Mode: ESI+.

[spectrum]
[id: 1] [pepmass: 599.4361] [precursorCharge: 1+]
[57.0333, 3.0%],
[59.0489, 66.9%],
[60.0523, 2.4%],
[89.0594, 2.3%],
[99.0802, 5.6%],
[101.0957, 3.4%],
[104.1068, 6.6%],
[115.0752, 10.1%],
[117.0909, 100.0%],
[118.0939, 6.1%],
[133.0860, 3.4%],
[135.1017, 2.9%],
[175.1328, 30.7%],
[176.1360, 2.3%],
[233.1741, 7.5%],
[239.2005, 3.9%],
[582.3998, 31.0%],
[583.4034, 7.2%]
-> Tentatively PPG (10), CC(O)COC(C)COC(C)COC(C)COC(C)COC(C)COC(C)COC(C)COC(C)COC(C)CO (C30H62O11, [M+H]+). Class: Organooxygen compounds. Estimated probability 0.54. Observed at 448 s.
Chance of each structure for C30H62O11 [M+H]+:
- 0.54 PPG (10), CC(O)COC(C)COC(C)COC(C)COC(C)COC(C)COC(C)COC(C)COC(C)COC(C)CO
- 0.46 something else
Peaks:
- m/z 59.0489 C3H7O+
- m/z 99.0802 C6H11O+
- m/z 115.0752 C6H11O2+
- m/z 117.0909 C6H13O2+
- m/z 175.1328 C9H19O3+
- m/z 233.1741 C12H25O4+

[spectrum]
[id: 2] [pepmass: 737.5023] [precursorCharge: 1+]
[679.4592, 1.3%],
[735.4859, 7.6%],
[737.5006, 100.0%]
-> Ion formula C36H74NaO13+; adduct and structure open. Another ion of the same compound would help confirm this. Observed at 527 s.

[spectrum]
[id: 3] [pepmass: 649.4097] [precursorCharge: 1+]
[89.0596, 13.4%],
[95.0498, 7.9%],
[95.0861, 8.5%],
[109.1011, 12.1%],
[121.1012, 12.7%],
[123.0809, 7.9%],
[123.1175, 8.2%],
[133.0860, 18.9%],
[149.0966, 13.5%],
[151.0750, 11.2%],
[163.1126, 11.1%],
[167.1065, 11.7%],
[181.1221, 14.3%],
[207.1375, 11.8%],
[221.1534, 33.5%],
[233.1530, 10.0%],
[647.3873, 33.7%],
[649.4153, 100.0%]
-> Low-mass fragments fit 149.0966 C10H13O+, 123.1175 C9H15+, 123.0809 C8H11O+, 121.1012 C9H13+, 109.1011 C8H13+, 95.0861 C7H11+, 95.0498 C6H7O+, 89.0596 C4H9O2+. Formula: undetermined. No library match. Observed at 499 s.

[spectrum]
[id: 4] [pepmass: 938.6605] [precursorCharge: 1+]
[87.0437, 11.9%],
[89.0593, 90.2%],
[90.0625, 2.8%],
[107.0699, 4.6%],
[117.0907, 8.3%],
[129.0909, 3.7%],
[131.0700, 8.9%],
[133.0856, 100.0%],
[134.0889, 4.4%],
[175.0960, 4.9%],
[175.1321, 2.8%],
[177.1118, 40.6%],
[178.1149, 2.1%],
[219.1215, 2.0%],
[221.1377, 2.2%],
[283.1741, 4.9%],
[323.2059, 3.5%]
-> Tentatively CCCCCCCCCCCOCCOCCOCCOCCOCCOCCOCCOCCOCCOCCOCCOCCOCCOCCOCCOCCOCCO or a related isomer (C45H92O18, [M+NH4]+). Estimated probability 0.50. Observed at 491 s.
Chance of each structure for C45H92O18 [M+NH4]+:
- 0.50 CCCCCCCCCCCOCCOCCOCCOCCOCCOCCOCCOCCOCCOCCOCCOCCOCCOCCOCCOCCOCCO
- 0.50 something else
Peaks:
- m/z 87.0437 C4H7O2+
- m/z 89.0593 C4H9O2+
- m/z 107.0699 C4H11O3+
- m/z 117.0907 C6H13O2+
- m/z 131.0700 C6H11O3+
- m/z 175.0960 C8H15O4+
- m/z 177.1118 C8H17O4+
- m/z 283.1741 C12H27O7+

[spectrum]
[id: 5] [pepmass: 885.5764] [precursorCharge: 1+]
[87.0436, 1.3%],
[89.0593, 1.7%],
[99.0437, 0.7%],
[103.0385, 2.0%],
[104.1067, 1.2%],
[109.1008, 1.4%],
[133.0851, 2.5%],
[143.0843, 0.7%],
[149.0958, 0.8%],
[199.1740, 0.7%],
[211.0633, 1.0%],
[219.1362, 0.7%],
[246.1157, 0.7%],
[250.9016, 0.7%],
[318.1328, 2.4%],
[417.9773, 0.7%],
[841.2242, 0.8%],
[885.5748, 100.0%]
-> Ion formula C42H86NaO17+; adduct and structure open. Another ion of the same compound would help confirm this. Observed at 458 s.

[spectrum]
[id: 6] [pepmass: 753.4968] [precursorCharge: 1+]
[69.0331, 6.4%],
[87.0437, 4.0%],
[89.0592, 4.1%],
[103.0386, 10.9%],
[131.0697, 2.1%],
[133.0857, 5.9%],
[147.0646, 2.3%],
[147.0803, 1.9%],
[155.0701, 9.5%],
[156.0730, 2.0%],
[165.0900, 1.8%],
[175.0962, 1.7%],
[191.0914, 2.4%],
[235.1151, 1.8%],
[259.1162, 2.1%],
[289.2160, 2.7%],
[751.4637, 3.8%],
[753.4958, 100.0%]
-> Best ion formula, uncertain: C44H70N2O6P+. This scan alone may not settle the call. Estimated probability 0.87. Observed at 453 s.
Peaks:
- m/z 69.0331 C4H5O+
- m/z 87.0437 C4H7O2+
- m/z 103.0386 C4H7O3+
- m/z 131.0697 C6H11O3+
- m/z 147.0803 C10H11O+
- m/z 155.0701 C8H11O3+
- m/z 165.0900 C10H13O2+
- m/z 289.2160 C19H29O2+
- m/z 753.4958 C44H70N2O6P+ (precursor)

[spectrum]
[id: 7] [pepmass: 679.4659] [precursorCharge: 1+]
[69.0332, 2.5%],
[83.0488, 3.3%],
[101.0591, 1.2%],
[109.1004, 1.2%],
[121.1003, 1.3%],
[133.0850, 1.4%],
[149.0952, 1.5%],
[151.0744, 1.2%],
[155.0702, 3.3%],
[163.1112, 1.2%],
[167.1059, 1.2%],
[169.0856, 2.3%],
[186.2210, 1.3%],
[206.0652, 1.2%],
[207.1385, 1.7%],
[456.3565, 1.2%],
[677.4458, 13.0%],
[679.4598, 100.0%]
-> Low-mass fragments fit 155.0702 C8H11O3+, 121.1003 C9H13+, 109.1004 C8H13+. Formula: undetermined. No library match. Observed at 501 s.

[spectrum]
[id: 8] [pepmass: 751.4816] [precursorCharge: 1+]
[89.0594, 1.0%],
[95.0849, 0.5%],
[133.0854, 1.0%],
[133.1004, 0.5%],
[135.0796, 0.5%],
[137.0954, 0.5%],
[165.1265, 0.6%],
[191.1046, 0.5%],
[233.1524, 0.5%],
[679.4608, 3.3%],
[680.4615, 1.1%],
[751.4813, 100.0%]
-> Best ion formula, uncertain: C36H72NaO14+. Another ion of the same compound would help confirm this. Estimated probability 0.71. Observed at 516 s.
Peaks:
- m/z 89.0594 C4H9O2+
- m/z 95.0849 C7H11+
- m/z 135.0796 C9H11O+
- m/z 137.0954 C9H13O+
- m/z 165.1265 C11H17O+
- m/z 233.1524 C15H21O2+
- m/z 751.4813 C36H72NaO14+ (precursor)

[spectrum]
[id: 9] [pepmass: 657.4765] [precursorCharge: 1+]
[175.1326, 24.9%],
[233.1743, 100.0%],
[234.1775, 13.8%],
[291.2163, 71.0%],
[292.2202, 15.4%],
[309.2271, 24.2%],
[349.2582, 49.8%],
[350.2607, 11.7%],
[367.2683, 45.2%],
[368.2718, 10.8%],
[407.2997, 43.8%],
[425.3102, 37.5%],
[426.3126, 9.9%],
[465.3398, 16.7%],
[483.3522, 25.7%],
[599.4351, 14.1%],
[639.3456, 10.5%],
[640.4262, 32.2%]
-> Likely PPG (11), CC(O)COC(C)COC(C)COC(C)COC(C)COC(C)COC(C)COC(C)COC(C)COC(C)COC(C)CO (C33H68O12, [M+H]+). This scan alone may not settle the call. Estimated probability 0.86. Observed at 485 s.
Chance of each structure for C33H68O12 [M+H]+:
- 0.86 PPG (11), CC(O)COC(C)COC(C)COC(C)COC(C)COC(C)COC(C)COC(C)COC(C)COC(C)COC(C)CO
- 0.14 something else
Peaks:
- m/z 175.1326 C9H19O3+
- m/z 233.1743 C12H25O4+
- m/z 291.2163 C15H31O5+
- m/z 309.2271 C15H33O6+
- m/z 349.2582 C18H37O6+
- m/z 367.2683 C18H39O7+
- m/z 407.2997 C21H43O7+
- m/z 425.3102 C21H45O8+
- m/z 465.3398 C24H49O8+ (loss of C9H20O4)
- m/z 483.3522 C24H51O9+ (loss of C9H18O3)
- m/z 599.4351 C30H63O11+ (loss of C3H6O)

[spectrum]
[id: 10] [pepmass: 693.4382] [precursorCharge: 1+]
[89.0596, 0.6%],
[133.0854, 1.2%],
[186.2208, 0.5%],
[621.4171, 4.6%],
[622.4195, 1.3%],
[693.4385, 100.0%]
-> Ion C33H66NaO13+, likely [M+Na]+ of C33H66O13; structure open. Another ion of the same compound would help confirm this. Estimated probability 0.77. Observed at 488 s.
Peaks:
- m/z 89.0596 C4H9O2+
- m/z 693.4385 C33H66NaO13+ (precursor)

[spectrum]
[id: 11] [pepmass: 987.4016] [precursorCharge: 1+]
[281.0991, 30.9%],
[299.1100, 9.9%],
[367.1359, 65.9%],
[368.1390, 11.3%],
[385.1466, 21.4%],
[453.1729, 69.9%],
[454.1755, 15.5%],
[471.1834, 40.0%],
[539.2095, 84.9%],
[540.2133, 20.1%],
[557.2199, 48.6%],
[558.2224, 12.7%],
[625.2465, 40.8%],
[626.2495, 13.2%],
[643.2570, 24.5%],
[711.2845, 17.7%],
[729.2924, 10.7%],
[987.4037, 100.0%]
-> Ion C44H68NaO23+, likely [M+Na]+ of C44H68O23; structure open. Estimated probability 0.97. Observed at 526 s.
Chance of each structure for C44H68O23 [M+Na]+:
- 0.20 CC(O)CC(=O)OC(C)CC(=O)OC(C)CC(=O)OC(C)CC(=O)OC(C)CC(=O)OC(C)CC(=O)OC(C)CC(=O)OC(C)CC(=O)OC(C)CC(=O)OC(C)CC(=O)OC(C)CC(=O)O (in silico)
- 0.80 something else
Peaks:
- m/z 281.0991 C12H18NaO6+
- m/z 299.1100 C12H20NaO7+
- m/z 367.1359 C16H24NaO8+
- m/z 385.1466 C16H26NaO9+
- m/z 987.4037 C44H68NaO23+ (precursor)

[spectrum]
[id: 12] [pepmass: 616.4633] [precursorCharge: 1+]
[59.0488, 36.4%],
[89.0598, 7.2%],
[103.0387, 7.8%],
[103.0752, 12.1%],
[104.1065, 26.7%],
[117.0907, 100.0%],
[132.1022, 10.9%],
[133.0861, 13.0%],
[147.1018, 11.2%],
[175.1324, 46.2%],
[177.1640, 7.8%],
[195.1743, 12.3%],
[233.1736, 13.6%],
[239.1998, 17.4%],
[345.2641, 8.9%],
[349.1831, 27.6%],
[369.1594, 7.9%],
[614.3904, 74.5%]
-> Best ion formula, uncertain: C30H66NO11+. Class: Organooxygen compounds. Estimated probability 0.75. Observed at 446 s.
Peaks:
- m/z 59.0488 C3H7O+
- m/z 89.0598 C4H9O2+
- m/z 103.0387 C4H7O3+
- m/z 103.0752 C5H11O2+
- m/z 117.0907 C6H13O2+
- m/z 147.1018 C7H15O3+
- m/z 175.1324 C9H19O3+
- m/z 177.1640 C13H21+
- m/z 195.1743 C13H23O+
- m/z 233.1736 C12H25O4+
- m/z 239.1998 C15H27O2+

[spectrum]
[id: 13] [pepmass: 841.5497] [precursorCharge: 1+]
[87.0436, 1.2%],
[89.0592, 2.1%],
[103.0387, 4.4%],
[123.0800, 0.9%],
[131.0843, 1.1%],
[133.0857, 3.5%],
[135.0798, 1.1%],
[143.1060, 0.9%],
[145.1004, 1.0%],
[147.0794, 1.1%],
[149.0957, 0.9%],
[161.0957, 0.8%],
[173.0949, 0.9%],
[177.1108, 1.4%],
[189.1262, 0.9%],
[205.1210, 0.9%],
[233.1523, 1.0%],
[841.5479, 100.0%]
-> Ion C40H82NaO16+, likely [M+Na]+ of C40H82O16; structure open. Another ion of the same compound would help confirm this. Estimated probability 0.87. Observed at 456 s.
Peaks:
- m/z 87.0436 C4H7O2+
- m/z 89.0592 C4H9O2+
- m/z 103.0387 C4H7O3+
- m/z 123.0800 C8H11O+
- m/z 135.0798 C9H11O+
- m/z 143.1060 C8H15O2+
- m/z 145.1004 C11H13+
- m/z 147.0794 C10H11O+
- m/z 149.0957 C10H13O+
- m/z 161.0957 C11H13O+
- m/z 173.0949 C12H13O+
- m/z 189.1262 C13H17O+
- m/z 205.1210 C13H17O2+
- m/z 233.1523 C15H21O2+
- m/z 841.5479 C40H82NaO16+ (precursor)

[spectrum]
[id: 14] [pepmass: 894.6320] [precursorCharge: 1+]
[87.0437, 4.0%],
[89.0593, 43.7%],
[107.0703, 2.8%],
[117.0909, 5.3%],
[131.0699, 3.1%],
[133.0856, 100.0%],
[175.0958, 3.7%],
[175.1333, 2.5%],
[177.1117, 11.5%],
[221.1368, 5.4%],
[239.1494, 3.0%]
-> Tentatively CCCCCCCCCCCOCCOCCOCCOCCOCCOCCOCCOCCOCCOCCOCCOCCOCCOCCOCCOCCO or a related isomer (C43H88O17, [M+NH4]+). Class: Organooxygen compounds. Estimated probability 0.67. Observed at 490 s.
Chance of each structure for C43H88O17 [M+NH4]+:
- 0.67 CCCCCCCCCCCOCCOCCOCCOCCOCCOCCOCCOCCOCCOCCOCCOCCOCCOCCOCCOCCO
- 0.33 something else
Peaks:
- m/z 89.0593 C4H9O2+
- m/z 117.0909 C6H13O2+
- m/z 177.1117 C8H17O4+
- m/z 221.1368 C10H21O5+

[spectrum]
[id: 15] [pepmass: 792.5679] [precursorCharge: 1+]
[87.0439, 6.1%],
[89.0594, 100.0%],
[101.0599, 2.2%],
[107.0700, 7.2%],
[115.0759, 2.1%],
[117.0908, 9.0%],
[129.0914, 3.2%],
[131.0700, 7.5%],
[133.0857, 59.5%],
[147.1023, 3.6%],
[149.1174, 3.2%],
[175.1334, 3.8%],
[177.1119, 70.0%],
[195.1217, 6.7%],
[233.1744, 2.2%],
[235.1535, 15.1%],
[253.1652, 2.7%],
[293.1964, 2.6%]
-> Low-mass fragments fit 131.0700 C6H11O3+, 117.0908 C6H13O2+, 107.0700 C4H11O3+, 89.0594 C4H9O2+, 87.0439 C4H7O2+. Formula: undetermined. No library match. Observed at 455 s.

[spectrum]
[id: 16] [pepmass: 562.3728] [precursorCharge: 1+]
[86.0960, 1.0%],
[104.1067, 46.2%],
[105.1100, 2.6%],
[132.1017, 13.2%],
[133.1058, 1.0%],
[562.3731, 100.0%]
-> Tentatively LDGCC 22:6, CCC=CCC=CCC=CCC=CCC=CCC=CCCC(=O)OCC(O)COC(OCC[N+](C)(C)C)C(=O)[O-] or a related isomer (C32H51NO7, [M+H]+). Estimated probability 0.66. Observed at 495 s.
Chance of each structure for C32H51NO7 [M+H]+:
- 0.66 LDGCC 22:6, CCC=CCC=CCC=CCC=CCC=CCC=CCCC(=O)OCC(O)COC(OCC[N+](C)(C)C)C(=O)[O-]
- 0.03 CCC=CCC=CCC=CCC=CCC=CCC=CCCC(=O)OC(CO)COC(OCC[N+](C)(C)C)C(=O)[O-] (in silico)
- 0.31 something else
Peaks:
- m/z 104.1067 C5H14NO+
- m/z 132.1017 C6H14NO2+
- m/z 562.3731 C32H52NO7+ (precursor)

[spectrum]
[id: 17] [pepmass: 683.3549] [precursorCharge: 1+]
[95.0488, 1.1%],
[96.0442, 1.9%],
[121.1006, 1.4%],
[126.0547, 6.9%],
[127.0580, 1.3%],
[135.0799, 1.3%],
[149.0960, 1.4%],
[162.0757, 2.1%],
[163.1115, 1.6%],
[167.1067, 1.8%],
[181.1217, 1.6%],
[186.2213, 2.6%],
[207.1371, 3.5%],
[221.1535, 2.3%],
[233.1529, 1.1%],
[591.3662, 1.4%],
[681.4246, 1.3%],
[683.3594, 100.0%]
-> Low-mass fragments fit 163.1115 C11H15O+, 149.0960 C10H13O+, 126.0547 C6H8NO2+, 121.1006 C9H13+, 96.0442 C5H6NO+. Formula: undetermined. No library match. Observed at 442 s.

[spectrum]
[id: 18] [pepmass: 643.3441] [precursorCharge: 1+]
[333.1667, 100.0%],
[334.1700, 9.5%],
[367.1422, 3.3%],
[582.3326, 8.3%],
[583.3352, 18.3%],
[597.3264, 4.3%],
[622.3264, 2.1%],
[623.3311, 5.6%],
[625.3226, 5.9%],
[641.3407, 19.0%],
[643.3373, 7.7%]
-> Best ion formula, uncertain: C34H52NaO10+. This scan alone may not settle the call. Estimated probability 0.68. Observed at 440 s.
Peaks:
- m/z 333.1667 C17H26NaO5+
- m/z 643.3373 C34H52NaO10+ (precursor)

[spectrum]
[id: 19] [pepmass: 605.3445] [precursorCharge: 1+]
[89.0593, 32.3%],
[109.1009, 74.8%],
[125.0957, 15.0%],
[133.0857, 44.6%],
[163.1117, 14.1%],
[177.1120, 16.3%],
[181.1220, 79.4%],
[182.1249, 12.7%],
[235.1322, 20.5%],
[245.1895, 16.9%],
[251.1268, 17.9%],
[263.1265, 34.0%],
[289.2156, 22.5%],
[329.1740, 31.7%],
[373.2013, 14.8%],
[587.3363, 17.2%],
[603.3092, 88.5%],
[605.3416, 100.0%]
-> Low-mass fragments fit 163.1117 C11H15O+, 109.1009 C8H13+, 89.0593 C4H9O2+. Formula: undetermined. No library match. Observed at 468 s.

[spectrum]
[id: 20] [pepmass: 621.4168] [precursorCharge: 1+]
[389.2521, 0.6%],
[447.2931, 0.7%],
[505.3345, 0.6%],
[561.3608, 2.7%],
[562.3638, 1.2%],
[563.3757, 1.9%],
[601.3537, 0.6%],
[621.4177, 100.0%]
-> Tentatively PPG (10), CC(O)COC(C)COC(C)COC(C)COC(C)COC(C)COC(C)COC(C)COC(C)COC(C)CO (C30H62O11, [M+Na]+). This scan alone may not settle the call. Estimated probability 0.68. Observed at 452 s.
Chance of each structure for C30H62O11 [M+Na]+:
- 0.68 PPG (10), CC(O)COC(C)COC(C)COC(C)COC(C)COC(C)COC(C)COC(C)COC(C)COC(C)CO
- 0.04 CC(O)COC(C)COC(C)COC(C)COC(C)COCC(C)OCC(C)OCC(C)OCC(C)OCC(C)O
- 0.28 something else
Peaks:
- m/z 389.2521 C18H38NaO7+
- m/z 447.2931 C21H44NaO8+ (loss of C9H18O3)
- m/z 505.3345 C24H50NaO9+ (loss of C6H12O2)
- m/z 561.3608 C27H54NaO10+ (loss of C3H8O)
- m/z 621.4177 C30H62NaO11+ (precursor)

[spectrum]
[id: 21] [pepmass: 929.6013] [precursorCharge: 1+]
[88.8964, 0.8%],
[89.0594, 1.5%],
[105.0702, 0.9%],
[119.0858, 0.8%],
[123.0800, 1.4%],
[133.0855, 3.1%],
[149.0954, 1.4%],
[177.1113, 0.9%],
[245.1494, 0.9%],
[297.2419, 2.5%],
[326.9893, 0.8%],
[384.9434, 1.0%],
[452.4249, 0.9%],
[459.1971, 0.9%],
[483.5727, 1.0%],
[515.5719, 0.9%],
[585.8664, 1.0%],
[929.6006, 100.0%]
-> Tentatively CCCCCCCCCCOCCOCCOCCOCCOCCOCCOCCOCCOCCOCCOCCOCCOCCOCCOCCOCCOCCO or a related isomer (C44H90O18, [M+Na]+). Another ion of the same compound would help confirm this. Estimated probability 0.51. Observed at 460 s.
Peaks:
- m/z 89.0594 C4H9O2+
- m/z 105.0702 C8H9+
- m/z 119.0858 C9H11+
- m/z 123.0800 C8H11O+
- m/z 149.0954 C10H13O+
- m/z 177.1113 C8H17O4+
- m/z 297.2419 C18H33O3+
- m/z 929.6006 C44H90NaO18+ (precursor)

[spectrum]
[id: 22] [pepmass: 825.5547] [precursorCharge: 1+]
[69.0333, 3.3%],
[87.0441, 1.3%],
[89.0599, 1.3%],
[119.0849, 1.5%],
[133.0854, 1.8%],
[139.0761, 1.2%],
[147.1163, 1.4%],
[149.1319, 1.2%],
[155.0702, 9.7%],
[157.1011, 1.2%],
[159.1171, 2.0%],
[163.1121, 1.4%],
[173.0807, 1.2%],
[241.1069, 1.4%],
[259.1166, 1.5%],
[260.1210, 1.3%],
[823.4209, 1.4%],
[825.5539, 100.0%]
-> Low-mass fragments fit 163.1121 C11H15O+, 159.1171 C12H15+, 157.1011 C12H13+, 155.0702 C8H11O3+, 149.1319 C11H17+, 147.1163 C11H15+, 119.0849 C9H11+, 89.0599 C4H9O2+, 87.0441 C4H7O2+. Formula: undetermined. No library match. Observed at 512 s.

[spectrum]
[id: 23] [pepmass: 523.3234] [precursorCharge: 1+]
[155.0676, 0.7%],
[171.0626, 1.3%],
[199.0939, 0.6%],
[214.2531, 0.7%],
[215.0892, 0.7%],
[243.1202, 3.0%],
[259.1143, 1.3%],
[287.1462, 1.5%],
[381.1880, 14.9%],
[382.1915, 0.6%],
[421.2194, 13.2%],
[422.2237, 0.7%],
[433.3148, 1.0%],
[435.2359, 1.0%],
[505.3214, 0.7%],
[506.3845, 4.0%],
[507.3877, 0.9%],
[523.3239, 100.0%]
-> Best ion formula, uncertain: C27H48NaO8+. Estimated probability 0.51. Observed at 438 s.
Peaks:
- m/z 155.0676 C6H12NaO3+
- m/z 171.0626 C6H12NaO4+
- m/z 199.0939 C8H16NaO4+
- m/z 215.0892 C8H16NaO5+
- m/z 243.1202 C10H20NaO5+
- m/z 259.1143 C10H20NaO6+
- m/z 287.1462 C12H24NaO6+
- m/z 381.1880 C18H30NaO7+ (loss of C9H18O)
- m/z 421.2194 C21H34NaO7+ (loss of C6H14O)
- m/z 433.3148 C23H45O7+ (loss of C4H3NaO)
- m/z 435.2359 C22H36NaO7+ (loss of C5H12O)
- m/z 523.3239 C27H48NaO8+ (precursor)

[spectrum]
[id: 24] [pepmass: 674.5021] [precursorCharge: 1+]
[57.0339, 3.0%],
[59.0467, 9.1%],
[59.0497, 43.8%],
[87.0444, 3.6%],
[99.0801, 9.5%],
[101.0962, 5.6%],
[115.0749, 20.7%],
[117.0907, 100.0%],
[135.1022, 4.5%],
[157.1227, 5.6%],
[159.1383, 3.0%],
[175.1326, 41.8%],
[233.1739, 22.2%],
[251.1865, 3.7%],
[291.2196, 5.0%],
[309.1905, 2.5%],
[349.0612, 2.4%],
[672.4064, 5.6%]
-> Likely PPG (11), CC(O)COC(C)COC(C)COC(C)COC(C)COC(C)COC(C)COC(C)COC(C)COC(C)COC(C)CO (C33H68O12, [M+NH4]+). Estimated probability 0.86. Observed at 494 s.
Chance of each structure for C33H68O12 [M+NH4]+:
- 0.86 PPG (11), CC(O)COC(C)COC(C)COC(C)COC(C)COC(C)COC(C)COC(C)COC(C)COC(C)COC(C)CO
- 0.14 something else
Peaks:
- m/z 59.0497 C3H7O+
- m/z 99.0801 C6H11O+
- m/z 101.0962 C6H13O+
- m/z 115.0749 C6H11O2+
- m/z 117.0907 C6H13O2+
- m/z 135.1022 C6H15O3+
- m/z 157.1227 C9H17O2+
- m/z 175.1326 C9H19O3+
- m/z 233.1739 C12H25O4+

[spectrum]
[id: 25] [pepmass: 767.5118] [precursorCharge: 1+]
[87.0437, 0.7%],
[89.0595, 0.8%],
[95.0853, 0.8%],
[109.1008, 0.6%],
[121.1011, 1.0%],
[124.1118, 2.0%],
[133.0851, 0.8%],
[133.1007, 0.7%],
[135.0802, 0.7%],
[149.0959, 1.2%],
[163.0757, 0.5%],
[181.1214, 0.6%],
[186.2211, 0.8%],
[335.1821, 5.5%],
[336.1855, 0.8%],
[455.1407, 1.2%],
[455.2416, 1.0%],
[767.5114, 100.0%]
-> Low-mass fragments fit 149.0959 C10H13O+, 135.0802 C9H11O+, 124.1118 C8H14N+, 121.1011 C9H13+, 109.1008 C8H13+, 95.0853 C7H11+, 89.0595 C4H9O2+, 87.0437 C4H7O2+. Formula: undetermined. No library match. Observed at 482 s.

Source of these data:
Sample origin: Ostreopsis
Mass spectrometer: LTQ Orbitrap Elite
Method: HCD 25 fragmentation
Extract: PPL solid phase extraction at pH 8
Material: culture supernatant
Study: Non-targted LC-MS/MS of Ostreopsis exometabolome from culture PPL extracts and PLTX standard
Keywords: Ostreopsis, DOM, exometabolome
